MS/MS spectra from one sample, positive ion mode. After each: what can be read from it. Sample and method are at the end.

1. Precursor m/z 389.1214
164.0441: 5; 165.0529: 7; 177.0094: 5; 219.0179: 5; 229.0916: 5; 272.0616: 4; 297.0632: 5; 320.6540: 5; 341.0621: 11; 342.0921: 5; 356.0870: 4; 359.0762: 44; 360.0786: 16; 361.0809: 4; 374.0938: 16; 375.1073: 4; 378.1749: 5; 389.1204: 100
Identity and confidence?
C20H21O8+; most likely C20H20O8 as [M+H]+. No structure assigned. Retention time: 266 s.

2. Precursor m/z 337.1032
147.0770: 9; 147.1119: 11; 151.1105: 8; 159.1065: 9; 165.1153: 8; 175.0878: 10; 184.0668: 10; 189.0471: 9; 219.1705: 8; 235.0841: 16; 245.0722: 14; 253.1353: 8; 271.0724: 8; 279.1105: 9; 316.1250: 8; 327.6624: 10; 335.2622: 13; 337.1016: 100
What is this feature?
Best ion formula, uncertain: C18H18NaO5+. Another ion of the same compound would help confirm this. Retention time: 267 s.

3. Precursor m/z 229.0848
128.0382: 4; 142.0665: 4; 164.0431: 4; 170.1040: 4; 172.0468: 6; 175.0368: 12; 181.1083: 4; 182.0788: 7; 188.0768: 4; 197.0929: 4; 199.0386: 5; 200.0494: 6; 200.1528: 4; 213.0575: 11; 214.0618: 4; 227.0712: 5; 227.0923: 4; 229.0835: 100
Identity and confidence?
Best ion formula, uncertain: C14H13O3+. Retention time: 268 s.

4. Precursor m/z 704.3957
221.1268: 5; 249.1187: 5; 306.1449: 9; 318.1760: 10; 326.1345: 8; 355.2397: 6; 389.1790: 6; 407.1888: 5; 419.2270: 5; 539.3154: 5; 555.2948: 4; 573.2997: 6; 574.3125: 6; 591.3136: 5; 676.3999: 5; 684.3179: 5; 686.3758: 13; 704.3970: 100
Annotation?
Mass differences fit CO to 676.3999. Retention time: 269 s.

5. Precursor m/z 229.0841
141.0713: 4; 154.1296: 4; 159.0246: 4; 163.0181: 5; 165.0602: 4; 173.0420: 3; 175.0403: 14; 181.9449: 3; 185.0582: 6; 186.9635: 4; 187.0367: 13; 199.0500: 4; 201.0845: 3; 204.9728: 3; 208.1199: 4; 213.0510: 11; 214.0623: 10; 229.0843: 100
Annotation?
Composition C14H13O3+; not identified further. Retention time: 269 s.

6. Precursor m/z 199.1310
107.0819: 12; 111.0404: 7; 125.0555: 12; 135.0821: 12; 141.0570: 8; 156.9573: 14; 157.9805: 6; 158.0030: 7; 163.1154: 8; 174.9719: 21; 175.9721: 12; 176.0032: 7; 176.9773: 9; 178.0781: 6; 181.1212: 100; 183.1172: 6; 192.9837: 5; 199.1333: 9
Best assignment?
Mass differences fit H2O to 181.1212. Ranked ion formulas (unconfirmed): C11H19O3+ (score 0.25, explains 15%). Retention time: 272 s.

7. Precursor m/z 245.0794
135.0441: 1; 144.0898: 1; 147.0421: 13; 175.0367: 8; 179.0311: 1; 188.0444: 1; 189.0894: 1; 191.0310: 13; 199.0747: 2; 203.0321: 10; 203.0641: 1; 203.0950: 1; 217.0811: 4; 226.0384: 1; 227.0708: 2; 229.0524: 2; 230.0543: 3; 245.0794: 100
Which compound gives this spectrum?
C14H13O4+; most likely C14H12O4 as [M+H]+. No structure assigned. Likely class: Coumarins and derivatives. This scan alone may not settle the call. (p = 0.78). Retention time: 275 s.
Annotated peaks: 147.0421: C9H7O2+; 175.0367: C10H7O3+; 189.0894: C12H13O2+; 199.0747: C13H11O2+; 203.0321: C11H7O4+; 245.0794: C14H13O4+ precursor

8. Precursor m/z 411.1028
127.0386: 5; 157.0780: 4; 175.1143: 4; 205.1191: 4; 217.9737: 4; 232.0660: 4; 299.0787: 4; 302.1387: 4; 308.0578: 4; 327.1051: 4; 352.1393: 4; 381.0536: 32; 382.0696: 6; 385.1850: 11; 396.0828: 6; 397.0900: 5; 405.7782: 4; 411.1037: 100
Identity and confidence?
Composition C20H20NaO8+; not identified further. Retention time: 275 s.

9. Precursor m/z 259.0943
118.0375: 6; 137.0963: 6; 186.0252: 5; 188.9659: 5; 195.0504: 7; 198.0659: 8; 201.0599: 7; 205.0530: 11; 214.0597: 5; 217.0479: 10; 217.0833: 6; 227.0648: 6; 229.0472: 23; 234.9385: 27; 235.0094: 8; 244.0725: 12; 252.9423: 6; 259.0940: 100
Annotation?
Composition C15H15O4+; not identified further. This scan alone may not settle the call. Retention time: 275 s.

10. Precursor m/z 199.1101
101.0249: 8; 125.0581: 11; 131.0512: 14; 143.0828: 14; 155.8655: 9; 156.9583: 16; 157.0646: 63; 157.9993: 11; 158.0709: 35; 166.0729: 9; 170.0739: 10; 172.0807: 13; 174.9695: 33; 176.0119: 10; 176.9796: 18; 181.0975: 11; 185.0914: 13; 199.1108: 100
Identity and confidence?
Composition C14H15O+; not identified further. This scan alone may not settle the call. Retention time: 276 s.

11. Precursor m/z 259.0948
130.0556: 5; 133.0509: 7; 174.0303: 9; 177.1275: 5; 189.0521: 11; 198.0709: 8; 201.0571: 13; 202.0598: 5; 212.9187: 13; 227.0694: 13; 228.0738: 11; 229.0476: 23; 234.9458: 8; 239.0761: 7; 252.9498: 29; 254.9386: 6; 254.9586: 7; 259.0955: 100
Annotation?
Composition C15H15O4+; not identified further. Retention time: 277 s.

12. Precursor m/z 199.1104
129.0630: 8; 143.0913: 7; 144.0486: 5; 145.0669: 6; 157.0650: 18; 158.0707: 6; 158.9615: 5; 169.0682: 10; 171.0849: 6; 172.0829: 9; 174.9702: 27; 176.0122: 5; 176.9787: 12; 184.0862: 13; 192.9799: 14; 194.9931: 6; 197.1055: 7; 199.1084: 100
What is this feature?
No confident match or formula. Retention time: 278 s.

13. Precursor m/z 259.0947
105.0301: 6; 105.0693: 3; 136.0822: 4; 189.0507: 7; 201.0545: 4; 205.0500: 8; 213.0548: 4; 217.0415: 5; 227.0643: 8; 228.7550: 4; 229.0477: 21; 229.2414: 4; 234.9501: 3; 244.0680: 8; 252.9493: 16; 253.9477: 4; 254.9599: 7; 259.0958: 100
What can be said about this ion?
Composition C15H15O4+; not identified further. Retention time: 278 s.

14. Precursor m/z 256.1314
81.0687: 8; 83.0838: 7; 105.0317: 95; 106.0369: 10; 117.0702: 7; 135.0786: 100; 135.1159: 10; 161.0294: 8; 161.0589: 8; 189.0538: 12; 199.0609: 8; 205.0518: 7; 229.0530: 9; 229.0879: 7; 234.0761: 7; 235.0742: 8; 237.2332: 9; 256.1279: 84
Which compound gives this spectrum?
Small ions: 135.1159 C10H15+, 81.0687 C6H9+. Retention time: 279 s.

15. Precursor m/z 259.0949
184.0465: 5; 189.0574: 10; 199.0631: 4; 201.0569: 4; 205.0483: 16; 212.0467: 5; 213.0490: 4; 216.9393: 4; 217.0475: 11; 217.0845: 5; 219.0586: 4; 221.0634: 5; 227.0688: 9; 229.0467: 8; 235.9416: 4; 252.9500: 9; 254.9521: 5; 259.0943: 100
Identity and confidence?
Composition C15H15O4+; not identified further. Retention time: 280 s.

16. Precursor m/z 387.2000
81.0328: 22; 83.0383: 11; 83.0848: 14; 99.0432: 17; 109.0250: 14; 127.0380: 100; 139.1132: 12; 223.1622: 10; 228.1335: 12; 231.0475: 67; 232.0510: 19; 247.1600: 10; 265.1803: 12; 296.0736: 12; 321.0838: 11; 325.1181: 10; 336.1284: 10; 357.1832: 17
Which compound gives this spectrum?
Best ion formula, uncertain: C19H31O8+. (p = 0.58). Retention time: 280 s.
Annotated peaks: 81.0328: C5H5O+; 83.0848: C6H11+; 99.0432: C5H7O2+; 127.0380: C6H7O3+; 231.0475: C9H11O7+

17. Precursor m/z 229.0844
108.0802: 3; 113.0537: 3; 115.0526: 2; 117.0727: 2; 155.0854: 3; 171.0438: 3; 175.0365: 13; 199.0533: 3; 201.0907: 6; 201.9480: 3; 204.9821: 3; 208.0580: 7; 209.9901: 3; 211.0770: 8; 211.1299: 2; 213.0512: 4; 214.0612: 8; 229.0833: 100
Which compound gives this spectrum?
Composition C14H13O3+; not identified further. Retention time: 280 s.

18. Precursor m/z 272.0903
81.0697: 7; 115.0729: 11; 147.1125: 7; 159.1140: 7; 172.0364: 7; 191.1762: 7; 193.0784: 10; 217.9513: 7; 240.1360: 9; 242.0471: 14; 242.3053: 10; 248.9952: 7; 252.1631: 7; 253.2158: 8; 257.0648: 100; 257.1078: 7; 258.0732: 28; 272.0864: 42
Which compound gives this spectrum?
Composition C15H14NO4+; not identified further. This scan alone may not settle the call. Much of the strong signal is not assigned to this ion. Retention time: 281 s.

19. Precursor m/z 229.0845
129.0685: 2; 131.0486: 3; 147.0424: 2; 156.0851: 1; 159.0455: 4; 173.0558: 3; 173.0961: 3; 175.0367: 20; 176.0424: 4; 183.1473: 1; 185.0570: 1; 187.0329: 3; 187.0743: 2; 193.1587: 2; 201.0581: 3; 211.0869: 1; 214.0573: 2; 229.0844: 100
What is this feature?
C14H13O3+; most likely C14H12O3 as [M+H]+. No structure assigned. This scan alone may not settle the call. (p = 0.91). Retention time: 282 s.
Annotated peaks: 129.0685: C10H9+; 131.0486: C9H7O+; 147.0424: C9H7O2+; 175.0367: C10H7O3+; 187.0743: C12H11O2+; 229.0844: C14H13O3+ precursor
Ranked candidates for C14H12O3 [M+H]+: Seselin, CC1(C)C=Cc2c(ccc3ccc(=O)oc23)O1, p=17%; Xanthyletin, CC1(C)C=Cc2cc3ccc(=O)oc3cc2O1, p=10%; none of these, p=73%

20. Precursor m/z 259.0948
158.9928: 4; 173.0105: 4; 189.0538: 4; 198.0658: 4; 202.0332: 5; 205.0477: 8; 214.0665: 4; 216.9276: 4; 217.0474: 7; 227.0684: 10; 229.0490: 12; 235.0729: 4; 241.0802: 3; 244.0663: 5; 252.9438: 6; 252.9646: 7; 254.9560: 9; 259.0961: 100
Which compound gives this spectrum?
Mass differences fit CH4O to 227.0684, C3H6 to 217.0474. Retention time: 282 s.

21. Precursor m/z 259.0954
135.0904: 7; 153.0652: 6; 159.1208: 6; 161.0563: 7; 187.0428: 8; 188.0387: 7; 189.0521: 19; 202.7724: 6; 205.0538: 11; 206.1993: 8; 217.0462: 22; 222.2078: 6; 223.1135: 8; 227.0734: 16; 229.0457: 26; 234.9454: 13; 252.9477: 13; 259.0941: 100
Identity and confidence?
Composition C15H15O4+; not identified further. This scan alone may not settle the call. Retention time: 283 s.

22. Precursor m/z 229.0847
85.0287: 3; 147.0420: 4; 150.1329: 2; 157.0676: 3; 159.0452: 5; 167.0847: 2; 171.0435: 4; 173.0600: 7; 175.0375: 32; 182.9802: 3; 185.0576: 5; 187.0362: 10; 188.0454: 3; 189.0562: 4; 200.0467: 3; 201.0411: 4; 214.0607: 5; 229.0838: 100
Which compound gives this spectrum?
C14H13O3+; most likely C14H12O3 as [M+H]+. No structure assigned. Likely class: Coumarins and derivatives. (p = 0.71). Retention time: 284 s.
Annotated peaks: 85.0287: C4H5O2+; 147.0420: C9H7O2+; 167.0847: C13H11+; 171.0435: C11H7O2+; 175.0375: C10H7O3+; 185.0576: C12H9O2+; 214.0607: C13H10O3+•; 229.0838: C14H13O3+ precursor
Ranked candidates: angenomalin, C=C(C)C1Cc2c(ccc3ccc(=O)oc23)O1 as [M+H]+, p=7%; Marmesin, CC(C)(O)C1Cc2cc3ccc(=O)oc3cc2O1 as [M+H-H2O]+, p=4%; none of these, p=89%

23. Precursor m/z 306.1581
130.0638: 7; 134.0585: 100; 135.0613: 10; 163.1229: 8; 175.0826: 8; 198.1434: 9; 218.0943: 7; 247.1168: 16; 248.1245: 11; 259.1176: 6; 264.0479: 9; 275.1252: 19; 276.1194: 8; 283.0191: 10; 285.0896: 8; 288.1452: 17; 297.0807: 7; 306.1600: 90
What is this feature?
Small ions: 130.0638 C9H8N+. Ranked ion formulas (unconfirmed): C19H20N3O+ (score 0.50, explains 23%). Retention time: 287 s.

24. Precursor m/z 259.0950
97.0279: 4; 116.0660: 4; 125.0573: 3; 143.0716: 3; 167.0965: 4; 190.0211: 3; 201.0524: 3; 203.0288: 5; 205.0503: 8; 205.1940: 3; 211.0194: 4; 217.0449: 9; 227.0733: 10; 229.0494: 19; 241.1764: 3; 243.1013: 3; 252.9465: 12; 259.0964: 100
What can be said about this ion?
Small ions: 97.0279 C5H5O2+. Retention time: 287 s.

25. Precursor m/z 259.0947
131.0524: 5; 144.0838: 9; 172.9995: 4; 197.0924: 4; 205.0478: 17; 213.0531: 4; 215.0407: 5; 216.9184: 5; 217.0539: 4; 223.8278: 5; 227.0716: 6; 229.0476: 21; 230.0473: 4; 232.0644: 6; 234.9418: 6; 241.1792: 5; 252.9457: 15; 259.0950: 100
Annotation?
Composition C15H15O4+; not identified further. Retention time: 288 s.

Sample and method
Source: Citrus sinensis
Acquired on: maXis 4G
Preparation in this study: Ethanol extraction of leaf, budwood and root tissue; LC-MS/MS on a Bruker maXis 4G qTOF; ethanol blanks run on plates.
Run details: disease rating: 2; genotype: rootstock Sour Orange; setting: orchard grove; extract: ethanol; material: Roots; health: Survivor; strain: Parson Brown scion
Data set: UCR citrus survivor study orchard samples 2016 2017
